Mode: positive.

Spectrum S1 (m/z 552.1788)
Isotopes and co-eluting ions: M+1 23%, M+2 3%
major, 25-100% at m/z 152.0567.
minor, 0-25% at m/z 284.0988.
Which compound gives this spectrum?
No formula scored well. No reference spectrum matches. It comes off at 1.5 min. CE 30.

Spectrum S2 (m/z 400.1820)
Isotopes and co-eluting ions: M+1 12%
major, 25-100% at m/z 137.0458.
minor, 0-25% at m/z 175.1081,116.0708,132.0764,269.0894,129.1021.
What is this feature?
Ion formula probably C15H30NO11+. This ion alone may not settle the call. It comes off at 1.5 min. CE 30.

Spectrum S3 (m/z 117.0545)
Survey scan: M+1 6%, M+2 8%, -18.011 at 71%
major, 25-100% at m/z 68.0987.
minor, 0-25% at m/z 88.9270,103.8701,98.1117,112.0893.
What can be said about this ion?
C5H9O3+; most likely C5H8O3 as [M+H]+. No structure assigned. Much of the strong signal is not assigned to this ion. It comes off at 1.5 min. CE 30.

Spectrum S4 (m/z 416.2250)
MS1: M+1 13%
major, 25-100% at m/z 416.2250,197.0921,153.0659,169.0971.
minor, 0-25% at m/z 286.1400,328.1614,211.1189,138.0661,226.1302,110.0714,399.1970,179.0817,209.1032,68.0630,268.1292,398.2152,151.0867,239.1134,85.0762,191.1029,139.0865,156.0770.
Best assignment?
Ion formula probably C16H30N7O6+. Estimated probability 0.53. It comes off at 1.5 min. CE 30.
Assigned peaks: m/z 416.2250 precursor | m/z 399.1970 C16H27N6O6+ | m/z 398.2152 C16H28N7O5+ | m/z 328.1614 C13H22N5O5+ | m/z 268.1292 C12H18N3O4+ | m/z 239.1134 C10H15N4O3+ | m/z 226.1302 C9H16N5O2+ | m/z 211.1189 C9H15N4O2+ | m/z 209.1032 C9H13N4O2+ | m/z 197.0921 C9H13N2O3+ | m/z 191.1029 C7H15N2O4+ | m/z 179.0817 C9H11N2O2+ | m/z 169.0971 C8H13N2O2+ | m/z 156.0770 C6H10N3O2+ | m/z 153.0659 C7H9N2O2+ | m/z 151.0867 C8H11N2O+ | m/z 139.0865 C7H11N2O+ | m/z 138.0661 C6H8N3O+ | m/z 110.0714 C5H8N3+ | m/z 85.0762 C4H9N2+

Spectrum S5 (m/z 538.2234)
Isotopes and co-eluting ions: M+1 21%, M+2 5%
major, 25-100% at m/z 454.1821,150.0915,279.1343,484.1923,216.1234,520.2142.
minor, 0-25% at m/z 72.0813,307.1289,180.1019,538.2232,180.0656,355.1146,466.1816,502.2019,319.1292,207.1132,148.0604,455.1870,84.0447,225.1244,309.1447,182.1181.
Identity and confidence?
C21H36N3O13+; most likely C21H35N3O13 as [M+H]+. No structure assigned. Estimated probability 0.75. It comes off at 1.6 min. CE 30.
Candidates for C21H35N3O13 [M+H]+, with the chance of each: CC(C)C(NCC(=O)C(O)C(O)C(O)CO)C(=O)NC(CCC(=O)O)C(=O)NC(CCC(=O)O)C(=O)O (in silico) (0.17) | none of these (0.83)
Assigned peaks: m/z 538.2232 precursor | m/z 520.2142 C21H34N3O12+ | m/z 502.2019 C21H32N3O11+ | m/z 484.1923 C21H30N3O10+ | m/z 466.1816 C21H28N3O9+ | m/z 454.1821 C20H28N3O9+ | m/z 309.1447 C15H21N2O5+ | m/z 279.1343 C14H19N2O4+ | m/z 216.1234 C10H18NO4+ | m/z 207.1132 C11H15N2O2+ | m/z 182.1181 C10H16NO2+ | m/z 180.1019 C10H14NO2+ | m/z 180.0656 C9H10NO3+ | m/z 150.0915 C9H12NO+ | m/z 148.0604 C5H10NO4+ | m/z 84.0447 C4H6NO+ | m/z 72.0813 C4H10N+

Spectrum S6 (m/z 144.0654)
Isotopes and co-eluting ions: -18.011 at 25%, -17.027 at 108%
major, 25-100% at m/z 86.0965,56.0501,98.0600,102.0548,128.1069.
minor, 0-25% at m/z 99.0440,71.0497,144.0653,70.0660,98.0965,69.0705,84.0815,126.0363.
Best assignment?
Ion formula C6H10NO3+; adduct and structure open. Estimated probability 0.99. It comes off at 1.6 min. CE 30.
Candidates, with the chance of each: 1-acetylazetidine-2-carboxylic acid, CC(=O)N1CCC1C(=O)O as [M+H]+ (0.14) | N-acetyl-threonine, CC(=O)NC(C(=O)O)C(C)O as [M+H-H2O]+ (0.05) | none of these (0.81)
Assigned peaks: m/z 144.0653 precursor | m/z 102.0548 C4H8NO2+ | m/z 99.0440 C5H7O2+ | m/z 98.0600 C5H8NO+ | m/z 71.0497 C4H7O+ | m/z 70.0660 C4H8N+ | m/z 69.0705 C5H9+ | m/z 56.0501 C3H6N+

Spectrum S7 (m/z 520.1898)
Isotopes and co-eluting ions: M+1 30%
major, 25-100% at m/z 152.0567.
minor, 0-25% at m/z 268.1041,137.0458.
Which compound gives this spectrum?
No formula scored well. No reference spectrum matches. It comes off at 1.7 min. CE 30.

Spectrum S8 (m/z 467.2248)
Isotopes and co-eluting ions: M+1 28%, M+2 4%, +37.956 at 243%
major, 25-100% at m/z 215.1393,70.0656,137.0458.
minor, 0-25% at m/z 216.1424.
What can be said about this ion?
Low-mass fragments fit 137.0458 C5H5N4O+, 70.0656 C4H8N+. Ranked ion formulas (unconfirmed): C20H31N6O7+ (score 0.19, explains 82%). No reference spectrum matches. It comes off at 1.7 min. CE 30.

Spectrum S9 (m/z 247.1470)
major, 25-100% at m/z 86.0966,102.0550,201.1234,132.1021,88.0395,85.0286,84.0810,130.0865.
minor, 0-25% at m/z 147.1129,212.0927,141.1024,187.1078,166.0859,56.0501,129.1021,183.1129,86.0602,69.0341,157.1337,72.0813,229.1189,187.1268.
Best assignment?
Low-mass fragments fit 157.1337 C8H17N2O+, 147.1129 C6H15N2O2+, 141.1024 C7H13N2O+, 132.1021 C6H14NO2+, 130.0865 C6H12NO2+, 129.1021 C6H13N2O+, 102.0550 C4H8NO2+, 88.0395 C3H6NO2+, 86.0966 C5H12N+, 86.0602 C4H8NO+, 85.0286 C4H5O2+, 84.0810 C5H10N+, 72.0813 C4H10N+, 69.0341 C4H5O+, 56.0501 C3H6N+. No formula scored well. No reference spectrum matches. The spectrum may be mixed. It comes off at 1.8 min. CE 30.

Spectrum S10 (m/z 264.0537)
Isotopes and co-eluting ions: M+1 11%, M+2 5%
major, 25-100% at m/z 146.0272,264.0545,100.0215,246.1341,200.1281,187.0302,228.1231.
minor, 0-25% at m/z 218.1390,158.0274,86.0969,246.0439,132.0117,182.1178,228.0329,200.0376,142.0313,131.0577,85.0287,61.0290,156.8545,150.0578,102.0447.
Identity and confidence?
Mass differences fit H2O to 246.0439, C5H8O4 to 132.0117. Low-mass fragments fit 86.0969 C5H12N+, 85.0287 C4H5O2+, 61.0290 C2H5O2+. No formula scored well. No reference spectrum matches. It comes off at 1.8 min. CE 30.

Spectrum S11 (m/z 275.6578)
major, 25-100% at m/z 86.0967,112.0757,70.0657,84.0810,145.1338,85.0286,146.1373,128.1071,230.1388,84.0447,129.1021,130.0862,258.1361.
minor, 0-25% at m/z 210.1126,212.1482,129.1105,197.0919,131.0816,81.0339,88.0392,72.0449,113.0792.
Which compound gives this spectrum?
Low-mass fragments fit 72.0449 C3H6NO+, 70.0657 C4H8N+. No formula scored well. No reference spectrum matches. The spectrum may be mixed. It comes off at 1.9 min. CE 30.

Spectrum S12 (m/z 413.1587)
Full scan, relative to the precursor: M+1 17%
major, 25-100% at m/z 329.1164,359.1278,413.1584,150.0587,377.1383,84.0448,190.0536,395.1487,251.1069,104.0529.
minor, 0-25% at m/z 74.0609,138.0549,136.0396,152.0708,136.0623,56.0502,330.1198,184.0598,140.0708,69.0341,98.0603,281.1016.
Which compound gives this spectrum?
Mass differences fit H2O to 395.1487, 2 H2O to 377.1383, 3 H2O to 359.1278, C6H10O5 to 251.1069. Low-mass fragments fit 152.0708 C8H10NO2+, 140.0708 C7H10NO2+, 138.0549 C7H8NO2+, 98.0603 C5H8NO+, 84.0448 C4H6NO+, 69.0341 C4H5O+, 56.0502 C3H6N+. Ranked ion formulas (unconfirmed): C15H29N2O9S+ (score 0.30, explains 92%); C17H26N4O6P+ (score 0.15, explains 87%). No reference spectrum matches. It comes off at 1.9 min. CE 30.

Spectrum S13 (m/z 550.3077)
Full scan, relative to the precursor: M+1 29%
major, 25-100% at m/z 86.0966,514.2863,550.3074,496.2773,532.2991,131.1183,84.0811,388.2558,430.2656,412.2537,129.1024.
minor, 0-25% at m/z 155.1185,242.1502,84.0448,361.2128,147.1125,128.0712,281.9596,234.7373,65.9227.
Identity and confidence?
Mass differences fit 2 H2O to 514.2863, 3 H2O to 496.2773, C6H10O5 to 388.2558. Low-mass fragments fit 155.1185 C8H15N2O+, 147.1125 C6H15N2O2+, 131.1183 C6H15N2O+, 129.1024 C6H13N2O+, 128.0712 C6H10NO2+, 86.0966 C5H12N+, 84.0811 C5H10N+, 84.0448 C4H6NO+. Ranked ion formulas (unconfirmed): C23H44N5O10+ (score 0.21, explains 90%). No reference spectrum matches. It comes off at 2.1 min. CE 30.

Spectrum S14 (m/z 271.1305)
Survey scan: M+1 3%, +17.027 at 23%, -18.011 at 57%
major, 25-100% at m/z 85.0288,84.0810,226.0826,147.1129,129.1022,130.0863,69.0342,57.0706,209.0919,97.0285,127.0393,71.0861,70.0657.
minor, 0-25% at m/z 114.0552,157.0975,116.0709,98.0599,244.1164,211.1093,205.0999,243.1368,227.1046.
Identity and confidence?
Mass differences fit CO to 243.1368, C2H4O2 to 211.1093. Low-mass fragments fit 157.0975 C7H13N2O2+, 147.1129 C6H15N2O2+, 130.0863 C6H12NO2+, 129.1022 C6H13N2O+, 127.0393 C6H7O3+, 116.0709 C5H10NO2+, 114.0552 C5H8NO2+, 98.0599 C5H8NO+, 97.0285 C5H5O2+, 85.0288 C4H5O2+, 84.0810 C5H10N+, 71.0861 C5H11+, 70.0657 C4H8N+, 69.0342 C4H5O+. No formula scored well. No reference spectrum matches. It comes off at 2.1 min. CE 30.

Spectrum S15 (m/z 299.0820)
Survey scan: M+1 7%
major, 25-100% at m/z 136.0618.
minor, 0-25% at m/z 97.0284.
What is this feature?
Low-mass fragments fit 97.0284 C5H5O2+. No formula scored well. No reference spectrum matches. It comes off at 2.1 min. CE 30.

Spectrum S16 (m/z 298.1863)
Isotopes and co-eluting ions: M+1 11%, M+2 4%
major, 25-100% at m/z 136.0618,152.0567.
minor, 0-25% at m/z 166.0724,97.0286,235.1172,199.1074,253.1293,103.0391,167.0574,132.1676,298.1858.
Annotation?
Ion formula probably C12H28NO7+. The call may need more than this one scan. It comes off at 2.2 min. CE 30.

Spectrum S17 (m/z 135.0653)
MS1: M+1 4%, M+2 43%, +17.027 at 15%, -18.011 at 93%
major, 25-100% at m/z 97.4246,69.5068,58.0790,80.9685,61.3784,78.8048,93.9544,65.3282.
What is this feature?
Ion formula probably C5H11O4+. Much of the strong signal is not assigned to this ion. It comes off at 2.2 min. CE 30.

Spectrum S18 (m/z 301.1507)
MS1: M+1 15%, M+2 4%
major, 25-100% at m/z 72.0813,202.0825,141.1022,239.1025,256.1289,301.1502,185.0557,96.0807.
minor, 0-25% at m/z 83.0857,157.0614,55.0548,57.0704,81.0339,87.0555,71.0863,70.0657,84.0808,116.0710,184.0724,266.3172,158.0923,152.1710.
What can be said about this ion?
C12H21N4O5+; most likely C12H20N4O5 as [M+H]+. No structure assigned. Estimated probability 0.89. It comes off at 2.3 min. CE 30.
Candidates for C12H20N4O5 [M+H]+, with the chance of each: C=C(NC(=O)C(N)C(C)C)C(=O)NC(CC(N)=O)C(=O)O (in silico) (0.11) | C=C(NC(C(N)=O)C(C)C)C(=O)NC(CC(N)=O)C(=O)O (in silico) (0.03) | none of these (0.86)
Assigned peaks: m/z 301.1502 precursor | m/z 256.1289 C11H18N3O4+ | m/z 239.1025 C11H15N2O4+ | m/z 202.0825 C7H12N3O4+ | m/z 185.0557 C7H9N2O4+ | m/z 184.0724 C7H10N3O3+ | m/z 158.0923 C6H12N3O2+ | m/z 157.0614 C6H9N2O3+ | m/z 141.1022 C7H13N2O+ | m/z 116.0710 C5H10NO2+ | m/z 96.0807 C6H10N+ | m/z 87.0555 C3H7N2O+ | m/z 84.0808 C5H10N+ | m/z 83.0857 C6H11+ | m/z 81.0339 C5H5O+ | m/z 72.0813 C4H10N+ | m/z 71.0863 C5H11+ | m/z 70.0657 C4H8N+ | m/z 57.0704 C4H9+ | m/z 55.0548 C4H7+

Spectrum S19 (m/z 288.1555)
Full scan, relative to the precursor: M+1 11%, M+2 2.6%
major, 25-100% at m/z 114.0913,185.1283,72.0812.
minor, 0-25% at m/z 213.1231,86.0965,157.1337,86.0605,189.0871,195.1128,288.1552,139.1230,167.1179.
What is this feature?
C12H22N3O5+; most likely C12H21N3O5 as [M+H]+. No structure assigned. Estimated probability 0.88. It comes off at 2.3 min. CE 30.
Assigned peaks: m/z 288.1552 precursor | m/z 213.1231 C10H17N2O3+ | m/z 195.1128 C10H15N2O2+ | m/z 189.0871 C7H13N2O4+ | m/z 185.1283 C9H17N2O2+ | m/z 167.1179 C9H15N2O+ | m/z 157.1337 C8H17N2O+ | m/z 139.1230 C8H15N2+ | m/z 114.0913 C6H12NO+ | m/z 86.0965 C5H12N+ | m/z 86.0605 C4H8NO+ | m/z 72.0812 C4H10N+

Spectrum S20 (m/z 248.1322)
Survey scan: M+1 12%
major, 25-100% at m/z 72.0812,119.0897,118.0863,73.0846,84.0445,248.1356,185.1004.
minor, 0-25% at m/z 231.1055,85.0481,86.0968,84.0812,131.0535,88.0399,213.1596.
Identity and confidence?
Tentatively gamma-glutamylvaline, CC(C)C(NC(=O)CCC(N)C(=O)O)C(=O)O (C10H18N2O5, [M+H]+). The selected precursor is its M+1 isotope peak. Estimated probability 0.65. It comes off at 2.4 min. CE 30.

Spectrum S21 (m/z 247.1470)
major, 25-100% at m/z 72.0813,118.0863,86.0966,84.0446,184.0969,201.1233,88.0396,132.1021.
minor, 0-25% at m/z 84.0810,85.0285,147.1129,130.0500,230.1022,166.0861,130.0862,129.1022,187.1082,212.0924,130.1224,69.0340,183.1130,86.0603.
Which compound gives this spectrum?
Low-mass fragments fit 147.1129 C6H15N2O2+, 132.1021 C6H14NO2+, 130.1224 C7H16NO+, 130.0862 C6H12NO2+, 129.1022 C6H13N2O+, 118.0863 C5H12NO2+, 88.0396 C3H6NO2+, 86.0966 C5H12N+, 86.0603 C4H8NO+, 85.0285 C4H5O2+, 84.0810 C5H10N+, 84.0446 C4H6NO+, 72.0813 C4H10N+, 69.0340 C4H5O+. Ranked ion formulas (unconfirmed): C11H23N2O2S+ (score 0.31, explains 71%). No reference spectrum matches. The spectrum may be mixed. It comes off at 2.4 min. CE 30.

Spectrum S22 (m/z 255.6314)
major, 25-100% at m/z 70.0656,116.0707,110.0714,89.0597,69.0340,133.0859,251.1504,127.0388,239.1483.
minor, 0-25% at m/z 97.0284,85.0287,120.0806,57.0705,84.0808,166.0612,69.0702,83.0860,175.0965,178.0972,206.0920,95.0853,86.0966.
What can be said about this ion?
No formula scored well. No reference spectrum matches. The spectrum may be mixed. It comes off at 2.5 min. CE 30.

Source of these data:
MS platform: Thermo Scientific Q Exactive Plus
Accession: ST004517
